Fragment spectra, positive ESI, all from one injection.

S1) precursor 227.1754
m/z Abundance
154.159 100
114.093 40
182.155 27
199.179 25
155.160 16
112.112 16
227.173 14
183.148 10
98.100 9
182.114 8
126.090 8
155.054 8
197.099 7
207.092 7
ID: Best ion formula, uncertain: C12H23N2O2+. This scan alone may not settle the call. Retention time: 3.6 min.
Structure candidates for C12H22N2O2 [M+H]+, most likely first: Cyclo(L-leucyl-leucyl), CC(C)CC1NC(=O)C(CC(C)C)NC1=O 11%; Cyclo-(Leu-Ile), CCC(C)C1N=C(O)C(CC(C)C)N=C1O 5%; cyclo(L-isoleucyl-isoleucyl), CCC(C)C1NC(=O)C(C(C)CC)NC1=O 3%; something else 81%

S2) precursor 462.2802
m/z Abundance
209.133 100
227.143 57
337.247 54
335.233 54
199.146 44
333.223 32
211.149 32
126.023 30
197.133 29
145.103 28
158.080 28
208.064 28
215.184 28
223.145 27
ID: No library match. No formula scored well. Retention time: 4.4 min.

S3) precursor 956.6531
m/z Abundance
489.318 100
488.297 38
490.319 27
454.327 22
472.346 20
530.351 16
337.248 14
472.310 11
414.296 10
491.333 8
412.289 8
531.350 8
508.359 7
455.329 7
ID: Best ion formula, uncertain: C54H92NaO12+. The selected precursor is its M+1 isotope peak. Retention time: 5.3 min.

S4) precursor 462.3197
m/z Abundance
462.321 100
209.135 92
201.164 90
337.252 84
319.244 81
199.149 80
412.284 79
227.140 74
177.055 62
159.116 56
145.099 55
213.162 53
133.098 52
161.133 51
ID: Fragment formulas: 412.284 C26H38NO3+, 337.252 C24H33O+, 227.140 C16H19O+, 201.164 C15H21+, 199.149 C15H19+, 177.055 C10H9O3+. Composition C27H44NO5+; not identified further. Class: Steroids and steroid derivatives. Retention time: 4.9 min.

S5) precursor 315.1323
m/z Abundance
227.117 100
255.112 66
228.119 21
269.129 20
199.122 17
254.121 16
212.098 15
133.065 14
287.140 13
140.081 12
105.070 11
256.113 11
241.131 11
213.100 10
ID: Likely formula C17H18N2O4 ([M+H]+, ion C17H19N2O4+). Retention time: 4.4 min.

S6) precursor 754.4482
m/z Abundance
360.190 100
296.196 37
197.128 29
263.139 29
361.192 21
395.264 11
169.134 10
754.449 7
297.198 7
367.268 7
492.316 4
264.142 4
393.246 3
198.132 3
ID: Likely formula C39H59N7O8 ([M+H]+, ion C39H60N7O8+). Retention time: 3.8 min.
Structure candidates for C39H59N7O8 [M+H]+, most likely first: CC(C)C(N)C(=O)N1CCCC1C(=O)NC(C(=O)NC(C(=O)N1CCCC1C(=O)N1CCCC1C(=O)NC(Cc1ccccc1)C(=O)O)C(C)C)C(C)C (in silico) 12%; something else 88%

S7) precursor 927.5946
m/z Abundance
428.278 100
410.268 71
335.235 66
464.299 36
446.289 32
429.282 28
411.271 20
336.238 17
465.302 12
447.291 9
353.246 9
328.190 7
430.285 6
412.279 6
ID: Best ion formula, uncertain: C52H83N2O12+. Retention time: 4.5 min.

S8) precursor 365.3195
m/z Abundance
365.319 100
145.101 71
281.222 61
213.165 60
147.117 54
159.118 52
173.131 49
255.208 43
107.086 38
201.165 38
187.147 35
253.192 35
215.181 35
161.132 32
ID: Peaks explained: 213.165 C16H21+, 145.101 C11H13+. Best ion formula, uncertain: C27H41+. Retention time: 5.4 min.

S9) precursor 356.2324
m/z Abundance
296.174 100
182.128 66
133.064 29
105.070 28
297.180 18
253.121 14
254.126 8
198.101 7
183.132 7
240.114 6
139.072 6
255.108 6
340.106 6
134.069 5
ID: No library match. Formula candidates: C21H30N3O2+, score 0.45. By mass alone: 105.070 C8H9+. Retention time: 4.8 min.

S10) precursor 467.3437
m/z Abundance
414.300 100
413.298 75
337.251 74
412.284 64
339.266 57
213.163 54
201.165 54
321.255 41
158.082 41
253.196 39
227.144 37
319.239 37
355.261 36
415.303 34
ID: Best ion formula, uncertain: C26H47N2O5+. Another ion of the same compound would help confirm this. Retention time: 5.1 min.

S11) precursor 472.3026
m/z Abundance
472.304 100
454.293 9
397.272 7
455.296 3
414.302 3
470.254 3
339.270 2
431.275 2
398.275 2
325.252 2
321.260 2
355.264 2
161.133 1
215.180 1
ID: Tentatively glycodeoxycholic acid, CC(CCC(=O)NCC(=O)O)C1CCC2C3CCC4CC(O)CCC4(C)C3CC(O)C12C (C26H43NO5, [M+Na]+). Retention time: 5.1 min.
Structure candidates for C26H43NO5 [M+Na]+, most likely first: glycodeoxycholic acid, CC(CCC(=O)NCC(=O)O)C1CCC2C3CCC4CC(O)CCC4(C)C3CC(O)C12C 59%; CC(CCC(=O)NCC(=O)O)C1CCC2C3C(O)CC4CCCCC4(C)C3CC(O)C12C (in silico) 3%; something else 38%

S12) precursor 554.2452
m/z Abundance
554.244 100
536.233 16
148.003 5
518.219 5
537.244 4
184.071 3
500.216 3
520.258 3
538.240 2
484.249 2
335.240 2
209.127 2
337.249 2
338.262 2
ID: Best ion formula, uncertain: C29H36N3O8+. This scan alone may not settle the call. Retention time: 4.3 min.

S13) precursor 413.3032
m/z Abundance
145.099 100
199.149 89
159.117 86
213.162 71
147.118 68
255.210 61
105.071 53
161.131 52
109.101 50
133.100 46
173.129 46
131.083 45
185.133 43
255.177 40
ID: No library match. No formula scored well. By mass alone: 159.117 C12H15+, 109.101 C8H13+. Retention time: 4.8 min.

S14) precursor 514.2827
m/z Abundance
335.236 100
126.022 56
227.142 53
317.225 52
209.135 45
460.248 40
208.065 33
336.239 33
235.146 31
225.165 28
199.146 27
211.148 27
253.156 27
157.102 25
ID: Peaks explained: 460.248 C26H38NO4S+, 335.236 C24H31O+, 317.225 C24H29+, 227.142 C16H19O+, 209.135 C13H21S+, 126.022 C2H8NO3S+. Tentatively 7-oxo-taurodeoxycholate, CC(CCC(=O)NCCS(=O)(=O)O)C1CCC2C3C(=O)CC4CC(O)CCC4(C)C3CC(O)C12C (C26H43NO7S, [M+H]+). Class: Steroids and steroid derivatives. Retention time: 3.7 min.
Structure candidates for C26H43NO7S [M+H]+, most likely first: 7-oxo-taurodeoxycholate, CC(CCC(=O)NCCS(=O)(=O)O)C1CCC2C3C(=O)CC4CC(O)CCC4(C)C3CC(O)C12C 52%; something else 48%

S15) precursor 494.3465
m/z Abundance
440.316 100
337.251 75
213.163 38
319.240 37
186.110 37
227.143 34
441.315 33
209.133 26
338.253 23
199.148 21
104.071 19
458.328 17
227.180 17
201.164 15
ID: Tentatively CCOC(=O)CNC(=O)CCC(C)C1CCC2C3C(O)CC4CC(O)CCC4(C)C3CC(O)C12C or a related isomer (C28H47NO6, [M+H]+). Retention time: 4.6 min.
Structure candidates for C28H47NO6 [M+H]+, most likely first: CCOC(=O)CNC(=O)CCC(C)C1CCC2C3C(O)CC4CC(O)CCC4(C)C3CC(O)C12C 31%; something else 69%

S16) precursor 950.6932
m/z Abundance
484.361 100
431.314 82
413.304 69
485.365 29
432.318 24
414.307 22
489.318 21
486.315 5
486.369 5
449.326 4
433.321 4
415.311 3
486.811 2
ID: Likely CC(CCCC(CO)C(=O)O)C1CCC2C3C(O)CC4CC(O)CCC4(C)C3CC(O)C12C or a close isomer (C27H46O6, [2M+NH4]+). Class: Steroids and steroid derivatives. Another ion of the same compound would help confirm this. Retention time: 5.2 min.

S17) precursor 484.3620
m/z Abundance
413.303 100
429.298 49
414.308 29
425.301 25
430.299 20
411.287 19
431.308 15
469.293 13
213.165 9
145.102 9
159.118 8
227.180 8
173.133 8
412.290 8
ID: Likely CC(CCCC(CO)C(=O)O)C1CCC2C3C(O)CC4CC(O)CCC4(C)C3CC(O)C12C or a close isomer (C27H46O6, [M+NH4]+). Some main peaks are unassigned, so the spectrum may be mixed. Retention time: 5.2 min.

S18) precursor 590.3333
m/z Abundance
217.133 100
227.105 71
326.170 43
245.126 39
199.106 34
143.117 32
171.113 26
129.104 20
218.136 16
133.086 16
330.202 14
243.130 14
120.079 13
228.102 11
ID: Likely formula C29H51NO9S ([M+H]+, ion C29H52NO9S+). This scan alone may not settle the call. Retention time: 3.7 min.

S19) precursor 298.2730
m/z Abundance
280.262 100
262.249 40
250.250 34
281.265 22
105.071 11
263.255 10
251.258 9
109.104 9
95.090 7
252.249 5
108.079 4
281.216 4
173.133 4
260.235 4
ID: A weak lead: SPB 18:2;O2, C18H35NO2, [M+H]+. This scan alone may not settle the call. Retention time: 5.2 min.

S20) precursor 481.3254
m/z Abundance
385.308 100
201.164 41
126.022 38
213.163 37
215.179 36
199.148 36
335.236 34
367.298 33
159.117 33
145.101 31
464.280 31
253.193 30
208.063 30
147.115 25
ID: Tentatively 7-oxo-glycodeoxycholate, CC(CCC(=O)NCC(=O)O)C1CCC2C3C(=O)CC4CC(O)CCC4(C)C3CC(O)C12C (C26H41NO6, [M+NH4]+). This scan alone may not settle the call. Retention time: 4.5 min.
Structure candidates for C26H41NO6 [M+NH4]+, most likely first: 7-oxo-glycodeoxycholate, CC(CCC(=O)NCC(=O)O)C1CCC2C3C(=O)CC4CC(O)CCC4(C)C3CC(O)C12C 59%; something else 41%

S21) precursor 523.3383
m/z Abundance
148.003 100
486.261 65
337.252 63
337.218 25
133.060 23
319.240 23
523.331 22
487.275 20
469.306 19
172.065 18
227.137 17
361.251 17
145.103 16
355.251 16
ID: Tentatively Asn-CA, CC(CCC(=O)NC(CC(N)=O)C(=O)O)C1CCC2C3C(O)CC4CC(O)CCC4(C)C3CC(O)C12C or a related isomer (C28H46N2O7, [M+H]+). This scan alone may not settle the call. Retention time: 4.3 min.
Structure candidates for C28H46N2O7 [M+H]+, most likely first: Asn-CA, CC(CCC(=O)NC(CC(N)=O)C(=O)O)C1CCC2C3C(O)CC4CC(O)CCC4(C)C3CC(O)C12C 18%; something else 82%

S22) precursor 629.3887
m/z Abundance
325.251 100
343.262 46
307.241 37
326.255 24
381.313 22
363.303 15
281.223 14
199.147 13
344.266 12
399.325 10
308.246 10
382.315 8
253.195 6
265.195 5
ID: Best ion formula, uncertain: C33H57O11+. This scan alone may not settle the call. Retention time: 4.7 min.

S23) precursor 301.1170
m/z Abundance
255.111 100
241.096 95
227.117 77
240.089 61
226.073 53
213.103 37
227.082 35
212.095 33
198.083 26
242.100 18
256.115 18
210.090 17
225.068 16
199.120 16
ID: Likely formula C16H16N2O4 ([M+H]+, ion C16H17N2O4+). Retention time: 4.2 min.

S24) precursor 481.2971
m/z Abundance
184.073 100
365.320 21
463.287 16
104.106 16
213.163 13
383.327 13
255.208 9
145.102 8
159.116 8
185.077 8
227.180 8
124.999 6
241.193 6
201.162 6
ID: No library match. No formula scored well. Losses from the precursor: H2O to 463.287. By mass alone: 104.106 C5H14NO+. Often a marker: 104.106 (choline); isomers are possible. Retention time: 5.5 min.

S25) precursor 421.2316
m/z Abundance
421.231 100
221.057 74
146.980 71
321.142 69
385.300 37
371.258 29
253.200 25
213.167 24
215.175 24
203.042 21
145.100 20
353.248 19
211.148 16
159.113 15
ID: Tentatively Tri(butoxyethyl)phosphate, CCCCOCCOP(=O)(OCCOCCCC)OCCOCCCC (C18H39O7P, [M+Na]+). Retention time: 4.9 min.
Structure candidates for C18H39O7P [M+Na]+, most likely first: Tri(butoxyethyl)phosphate, CCCCOCCOP(=O)(OCCOCCCC)OCCOCCCC 66%; something else 34%

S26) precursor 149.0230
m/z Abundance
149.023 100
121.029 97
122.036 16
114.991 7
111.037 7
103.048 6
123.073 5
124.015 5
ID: Best ion formula, uncertain: C8H5O3+. Retention time: 4.9 min.

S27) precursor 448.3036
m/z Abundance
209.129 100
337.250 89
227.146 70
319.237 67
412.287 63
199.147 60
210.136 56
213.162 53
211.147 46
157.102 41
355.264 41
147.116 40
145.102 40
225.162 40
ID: Tentatively glycocholic acid, CC(CCC(=O)NCC(=O)O)C1CCC2C3C(O)CC4CC(O)CCC4(C)C3CC(O)C12C (C26H43NO6, [M+H-H2O]+). Class: Steroids and steroid derivatives. Retention time: 4.6 min.
Structure candidates for C26H43NO6 [M+H-H2O]+, most likely first: glycocholic acid, CC(CCC(=O)NCC(=O)O)C1CCC2C3C(O)CC4CC(O)CCC4(C)C3CC(O)C12C 67%; CC(CCC(=O)NCC(=O)O)C1CCC2C3(O)CCC4CC(O)CCC4(C)C3CC(O)C12C 3%; something else 30%

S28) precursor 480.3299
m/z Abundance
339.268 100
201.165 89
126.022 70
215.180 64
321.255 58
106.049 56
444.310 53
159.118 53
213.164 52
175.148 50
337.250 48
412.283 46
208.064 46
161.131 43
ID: Peaks explained: 339.268 C24H35O+, 215.180 C16H23+, 201.165 C15H21+. Likely Ser-CDCA, CC(CCC(=O)NC(CO)C(=O)O)C1CCC2C3C(O)CC4CC(O)CCC4(C)C3CCC12C or a close isomer (C27H45NO6, [M+H]+). Retention time: 4.9 min.

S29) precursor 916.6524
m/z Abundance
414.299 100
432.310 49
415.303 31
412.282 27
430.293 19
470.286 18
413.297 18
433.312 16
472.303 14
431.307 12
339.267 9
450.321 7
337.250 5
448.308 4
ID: Best ion formula, uncertain: C52H90N3O10+. Another ion of the same compound would help confirm this. Retention time: 5.1 min.

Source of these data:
Source given for the study: animalia
MS platform: maXis
Preparation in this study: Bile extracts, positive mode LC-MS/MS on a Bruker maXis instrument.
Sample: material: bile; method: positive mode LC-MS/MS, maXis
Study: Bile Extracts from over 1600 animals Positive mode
